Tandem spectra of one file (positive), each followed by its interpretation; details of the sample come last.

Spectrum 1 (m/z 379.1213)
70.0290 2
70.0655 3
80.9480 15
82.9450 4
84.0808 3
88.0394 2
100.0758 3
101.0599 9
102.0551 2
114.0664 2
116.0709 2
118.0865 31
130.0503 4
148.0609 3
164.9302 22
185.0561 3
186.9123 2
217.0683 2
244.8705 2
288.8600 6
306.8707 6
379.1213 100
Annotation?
Small ions: 130.0503 C5H8NO3+, 118.0865 C5H12NO2+, 116.0709 C5H10NO2+, 102.0551 C4H8NO2+, 88.0394 C3H6NO2+, 84.0808 C5H10N+, 70.0655 C4H8N+, 70.0290 C3H4NO+. Formula: undetermined. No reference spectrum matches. tR 16 s.

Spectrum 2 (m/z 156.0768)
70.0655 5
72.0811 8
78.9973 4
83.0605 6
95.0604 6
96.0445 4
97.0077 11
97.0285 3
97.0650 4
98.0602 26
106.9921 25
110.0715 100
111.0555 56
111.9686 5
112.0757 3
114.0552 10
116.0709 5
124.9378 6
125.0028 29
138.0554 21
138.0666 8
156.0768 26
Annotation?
Ion C6H10N3O2+, likely [M+H]+ of C6H9N3O2; structure open. Confidence 0.87. tR 20 s.
Peak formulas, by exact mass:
156.0768 C6H10N3O2+ (precursor)
138.0666 C6H8N3O+ (loss of H2O)
116.0709 C5H10NO2+ (loss of CN2)
114.0552 C5H8NO2+ (loss of CH2N2)
111.0555 C5H7N2O+ (loss of CH3NO)
110.0715 C5H8N3+ (loss of CH2O2)
98.0602 C5H8NO+ (loss of CH2N2O)
95.0604 C5H7N2+ (loss of CH3NO2)
83.0605 C4H7N2+ (loss of C2H3NO2)
72.0811 C4H10N+ (loss of C2N2O2)
70.0655 C4H8N+ (loss of C2H2N2O2)
Chance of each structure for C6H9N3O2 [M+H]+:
12% histidine, NC(Cc1c[nH]cn1)C(=O)O
4% 2-hydroxy-3-(1H-imidazol-5-yl)propanamide, NC(=O)C(O)Cc1cnc[nH]1 (in silico)
84% not listed

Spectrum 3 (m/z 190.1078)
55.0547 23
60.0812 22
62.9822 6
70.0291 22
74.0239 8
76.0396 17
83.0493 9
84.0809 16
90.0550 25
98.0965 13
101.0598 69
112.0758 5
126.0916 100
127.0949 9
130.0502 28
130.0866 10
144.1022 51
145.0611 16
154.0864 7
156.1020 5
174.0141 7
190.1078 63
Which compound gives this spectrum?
Ion formula C8H16NO4+; adduct and structure open. This scan alone may not settle the call. Confidence 0.98. tR 16 s.
Peak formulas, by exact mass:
190.1078 C8H16NO4+ (precursor)
154.0864 C8H12NO2+ (loss of 2 H2O)
144.1022 C7H14NO2+ (loss of CH2O2)
130.0866 C6H12NO2+ (loss of C2H4O2)
130.0502 C5H8NO3+ (loss of C3H8O)
126.0916 C7H12NO+ (loss of CH2O2 + H2O)
112.0758 C6H10NO+ (loss of C2H6O3)
101.0598 C5H9O2+ (loss of C3H7NO2)
98.0965 C6H12N+ (loss of C2H4O4)
90.0550 C3H8NO2+ (loss of C5H8O2)
84.0809 C5H10N+ (loss of C3H6O4)
83.0493 C5H7O+ (loss of C3H9NO3)
76.0396 C2H6NO2+ (loss of C6H10O2)
74.0239 C2H4NO2+ (loss of C6H12O2)
70.0291 C3H4NO+ (loss of C5H12O3)
60.0812 C3H10N+ (loss of C5H6O4)
55.0547 C4H7+ (loss of C4H9NO4)

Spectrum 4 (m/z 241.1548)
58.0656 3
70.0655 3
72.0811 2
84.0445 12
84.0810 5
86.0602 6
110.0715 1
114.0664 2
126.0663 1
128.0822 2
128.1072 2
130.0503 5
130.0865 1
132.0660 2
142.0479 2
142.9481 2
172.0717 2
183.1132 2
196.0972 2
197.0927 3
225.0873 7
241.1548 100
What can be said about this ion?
Tentative composition C12H21N2O3+. This scan alone may not settle the call. Confidence 0.78. tR 20 s.
Peak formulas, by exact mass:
241.1548 C12H21N2O3+ (precursor)
197.0927 C9H13N2O3+ (loss of C3H8)
196.0972 C10H14NO3+ (loss of C2H7N)
183.1132 C9H15N2O2+ (loss of C3H6O)
132.0660 C5H10NO3+ (loss of C7H11N)
130.0865 C6H12NO2+ (loss of C6H9NO)
130.0503 C5H8NO3+ (loss of C7H13N)
128.1072 C7H14NO+ (loss of C5H7NO2)
86.0602 C4H8NO+ (loss of C8H13NO2)
84.0810 C5H10N+ (loss of C7H11NO3)
84.0445 C4H6NO+ (loss of C8H15NO2)
72.0811 C4H10N+ (loss of C8H11NO3)
70.0655 C4H8N+ (loss of C8H13NO3)
58.0656 C3H8N+ (loss of C9H13NO3)

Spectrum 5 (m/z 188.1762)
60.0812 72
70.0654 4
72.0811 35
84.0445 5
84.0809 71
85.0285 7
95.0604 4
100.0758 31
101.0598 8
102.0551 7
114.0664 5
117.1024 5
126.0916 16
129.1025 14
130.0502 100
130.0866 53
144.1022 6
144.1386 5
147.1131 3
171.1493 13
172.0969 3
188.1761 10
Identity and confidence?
Ion formula C9H22N3O+; adduct and structure open. Confidence 0.98. tR 14 s.
Peak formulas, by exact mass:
188.1761 C9H22N3O+ (precursor)
171.1493 C9H19N2O+ (loss of NH3)
144.1386 C8H18NO+ (loss of CH4N2)
129.1025 C6H13N2O+ (loss of C3H9N)
117.1024 C5H13N2O+ (loss of C4H9N)
100.0758 C5H10NO+ (loss of C4H12N2)
95.0604 C5H7N2+ (loss of C4H15NO)
84.0809 C5H10N+ (loss of C4H12N2O)
84.0445 C4H6NO+ (loss of C5H16N2)
72.0811 C4H10N+ (loss of C5H12N2O)
70.0654 C4H8N+ (loss of C5H14N2O)
60.0812 C3H10N+ (loss of C6H12N2O)
Chance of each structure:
15% N1-Acetylspermidine, CC(=O)NCCCNCCCCN as [M+H]+
11% C[N+](C)(C)CC(=O)NCCCCN as [M]+ (in silico)
74% not listed

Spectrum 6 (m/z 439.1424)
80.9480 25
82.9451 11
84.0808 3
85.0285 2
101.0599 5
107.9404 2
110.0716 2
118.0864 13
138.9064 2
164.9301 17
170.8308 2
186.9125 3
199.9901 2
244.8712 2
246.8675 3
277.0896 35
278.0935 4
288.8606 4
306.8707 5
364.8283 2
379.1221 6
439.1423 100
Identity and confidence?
Ion C15H28NaO13+, likely [M+Na]+ of C15H28O13; structure open. tR 16 s.

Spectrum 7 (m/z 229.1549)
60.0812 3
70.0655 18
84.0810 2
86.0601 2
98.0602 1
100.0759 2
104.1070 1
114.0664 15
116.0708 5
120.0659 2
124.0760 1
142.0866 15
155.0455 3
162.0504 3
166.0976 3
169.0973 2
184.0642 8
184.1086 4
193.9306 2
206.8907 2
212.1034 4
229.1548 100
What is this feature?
Tentative composition C11H21N2O3+. Confidence 0.60. tR 17 s.
Peak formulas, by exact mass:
229.1548 C11H21N2O3+ (precursor)
169.0973 C8H13N2O2+ (loss of C3H8O)
142.0866 C7H12NO2+ (loss of C4H9NO)
124.0760 C7H10NO+ (loss of C4H11NO2)
120.0659 C4H10NO3+ (loss of C7H11N)
116.0708 C5H10NO2+ (loss of C6H11NO)
104.1070 C5H14NO+ (loss of C6H7NO2)
100.0759 C5H10NO+ (loss of C6H11NO2)
98.0602 C5H8NO+ (loss of C6H13NO2)
86.0601 C4H8NO+ (loss of C7H13NO2)
84.0810 C5H10N+ (loss of C6H11NO3)
70.0655 C4H8N+ (loss of C7H13NO3)
60.0812 C3H10N+ (loss of C8H11NO3)

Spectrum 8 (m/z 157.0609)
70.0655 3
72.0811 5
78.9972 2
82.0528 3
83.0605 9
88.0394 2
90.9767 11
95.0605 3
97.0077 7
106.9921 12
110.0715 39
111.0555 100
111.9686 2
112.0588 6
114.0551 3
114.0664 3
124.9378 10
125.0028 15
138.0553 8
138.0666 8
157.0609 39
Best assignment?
[M+H]+ of C6H8N2O3, probably O=C(O)C(O)Cc1c[nH]cn1. Confidence 0.71. tR 18 s.
Peak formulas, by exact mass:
157.0609 C6H9N2O3+ (precursor)
111.0555 C5H7N2O+ (loss of CH2O2)
83.0605 C4H7N2+ from *Cc1c[nH]cn1
Chance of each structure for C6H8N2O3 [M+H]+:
71% O=C(O)C(O)Cc1c[nH]cn1
29% not listed

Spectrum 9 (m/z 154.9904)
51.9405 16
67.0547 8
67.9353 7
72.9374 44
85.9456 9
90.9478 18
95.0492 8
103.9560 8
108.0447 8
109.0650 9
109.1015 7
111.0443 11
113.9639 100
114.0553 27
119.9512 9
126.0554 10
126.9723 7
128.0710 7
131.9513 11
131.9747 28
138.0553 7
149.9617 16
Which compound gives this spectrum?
Probably not a sample metabolite as such: iron adduct ion, FeC4H7N2O+. Confidence 0.97. tR 11 s.

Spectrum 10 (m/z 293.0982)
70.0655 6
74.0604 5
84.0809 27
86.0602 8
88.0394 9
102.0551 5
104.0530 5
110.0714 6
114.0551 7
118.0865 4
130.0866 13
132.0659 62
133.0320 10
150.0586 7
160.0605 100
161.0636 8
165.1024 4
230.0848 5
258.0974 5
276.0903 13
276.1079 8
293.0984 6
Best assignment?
[M+H]+ of C10H16N2O8; best candidate, uncertain: EDTA, O=C(O)CN(CCN(CC(=O)O)CC(=O)O)CC(=O)O. Class: Carboxylic acids and derivatives. Confidence 0.58. tR 18 s.
Peak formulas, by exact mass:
293.0984 C10H17N2O8+ (precursor)
160.0605 C6H10NO4+ (loss of C4H7NO4)
132.0659 C5H10NO3+ (loss of C5H7NO5)
130.0866 C6H12NO2+ (loss of C4H5NO6)
118.0865 C5H12NO2+ (loss of C5H5NO6)
114.0551 C5H8NO2+ (loss of C5H9NO6)
102.0551 C4H8NO2+ (loss of C6H9NO6)
88.0394 C3H6NO2+
86.0602 C4H8NO+
84.0809 C5H10N+
74.0604 C3H8NO+
70.0655 C4H8N+
Chance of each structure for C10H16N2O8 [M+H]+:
58% EDTA, O=C(O)CN(CCN(CC(=O)O)CC(=O)O)CC(=O)O
42% not listed

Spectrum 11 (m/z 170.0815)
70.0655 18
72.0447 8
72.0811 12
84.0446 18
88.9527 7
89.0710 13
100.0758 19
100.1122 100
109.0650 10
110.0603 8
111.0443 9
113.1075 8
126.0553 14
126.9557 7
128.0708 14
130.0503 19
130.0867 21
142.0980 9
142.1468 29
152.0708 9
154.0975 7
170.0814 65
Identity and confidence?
Ion formula C8H12NO3+; adduct and structure open. tR 20 s.

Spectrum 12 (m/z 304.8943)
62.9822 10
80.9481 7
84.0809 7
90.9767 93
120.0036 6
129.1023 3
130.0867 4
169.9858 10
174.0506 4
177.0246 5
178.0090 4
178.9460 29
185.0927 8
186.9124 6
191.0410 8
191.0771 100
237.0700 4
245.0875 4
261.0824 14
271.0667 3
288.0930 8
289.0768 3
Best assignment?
Likely inorganic or metal-containing ion. This scan alone may not settle the call. Confidence 0.78. tR 13 s.

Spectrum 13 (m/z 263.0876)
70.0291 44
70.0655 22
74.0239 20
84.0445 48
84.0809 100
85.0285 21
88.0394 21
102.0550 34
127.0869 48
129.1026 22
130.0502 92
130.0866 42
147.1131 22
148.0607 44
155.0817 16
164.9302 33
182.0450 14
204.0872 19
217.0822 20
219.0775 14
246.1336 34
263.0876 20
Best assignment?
Tentatively Asp-Glu, NC(CC(=O)O)C(=O)NC(CCC(=O)O)C(=O)O or a related isomer (C9H14N2O7, [M+H]+). Confidence 0.66. tR 19 s.
Peak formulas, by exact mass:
263.0876 C9H15N2O7+ (precursor)
217.0822 C8H13N2O5+ (loss of CH2O2)
204.0872 C8H14NO5+ (loss of CHNO2)
182.0450 C8H8NO4+ (loss of CH7NO3)
155.0817 C7H11N2O2+ (loss of C2H4O5)
148.0607 C5H10NO4+ (loss of C4H5NO3)
147.1131 C6H15N2O2+ (loss of C3O5)
130.0866 C6H12NO2+ (loss of C3H3NO5)
130.0502 C5H8NO3+ (loss of C4H7NO4)
129.1026 C6H13N2O+ (loss of C3H2O6)
127.0869 C6H11N2O+ (loss of C3H4O6)
102.0550 C4H8NO2+ (loss of C5H7NO5)
88.0394 C3H6NO2+ (loss of C6H9NO5)
85.0285 C4H5O2+ (loss of C5H10N2O5)
84.0809 C5H10N+ (loss of C4H5NO7)
84.0445 C4H6NO+ (loss of C5H9NO6)
74.0239 C2H4NO2+ (loss of C7H11NO5)
70.0655 C4H8N+ (loss of C5H7NO7)
70.0291 C3H4NO+ (loss of C6H11NO6)

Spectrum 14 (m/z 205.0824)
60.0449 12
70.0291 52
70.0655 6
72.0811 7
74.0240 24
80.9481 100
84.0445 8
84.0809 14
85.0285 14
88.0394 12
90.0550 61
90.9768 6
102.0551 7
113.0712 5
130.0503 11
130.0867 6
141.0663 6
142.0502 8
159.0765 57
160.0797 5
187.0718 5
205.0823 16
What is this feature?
Ion C7H13N2O5+, likely [M+H]+ of C7H12N2O5; structure open. Confidence 0.99. tR 17 s.
Peak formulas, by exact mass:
205.0823 C7H13N2O5+ (precursor)
187.0718 C7H11N2O4+ (loss of H2O)
159.0765 C6H11N2O3+ (loss of CH2O2)
142.0502 C6H8NO3+ (loss of CH5NO2)
141.0663 C6H9N2O2+ (loss of CH2O2 + H2O)
130.0867 C6H12NO2+ (loss of CHNO3)
130.0503 C5H8NO3+ (loss of C2H5NO2)
113.0712 C5H9N2O+ (loss of C2H4O4)
102.0551 C4H8NO2+ (loss of C3H5NO3)
90.0550 C3H8NO2+ (loss of C4H5NO3)
88.0394 C3H6NO2+ (loss of C4H7NO3)
85.0285 C4H5O2+ (loss of C3H8N2O3)
84.0809 C5H10N+ (loss of C2H3NO5)
84.0445 C4H6NO+ (loss of C3H7NO4)
74.0240 C2H4NO2+ (loss of C5H9NO3)
72.0811 C4H10N+ (loss of C3H3NO5)
70.0655 C4H8N+ (loss of C3H5NO5)
70.0291 C3H4NO+ (loss of C4H9NO4)
60.0449 C2H6NO+ (loss of C5H7NO4)
Chance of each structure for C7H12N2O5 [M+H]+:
17% aspartylalanine, CC(NC(=O)C(N)CC(=O)O)C(=O)O
14% beta-aspartyl-alanine, CC(NC(=O)CC(N)C(=O)O)C(=O)O
69% not listed

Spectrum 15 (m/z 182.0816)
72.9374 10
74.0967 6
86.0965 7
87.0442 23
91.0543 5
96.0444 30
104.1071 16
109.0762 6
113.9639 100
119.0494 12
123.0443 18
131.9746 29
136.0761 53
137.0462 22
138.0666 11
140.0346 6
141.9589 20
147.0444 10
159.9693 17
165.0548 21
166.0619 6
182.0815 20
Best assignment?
[M+H]+ of C9H11NO3; best candidate, uncertain: Tyrosine, NC(Cc1ccc(O)cc1)C(=O)O. tR 17 s.

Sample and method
Organism or sample type: Mus musculus
Instrument: Q Exactive
This injection: material: feces; treatment: mono-colonized with Clostridium sporogenes
Data set: Mono-Colonized GF Reporter Mice
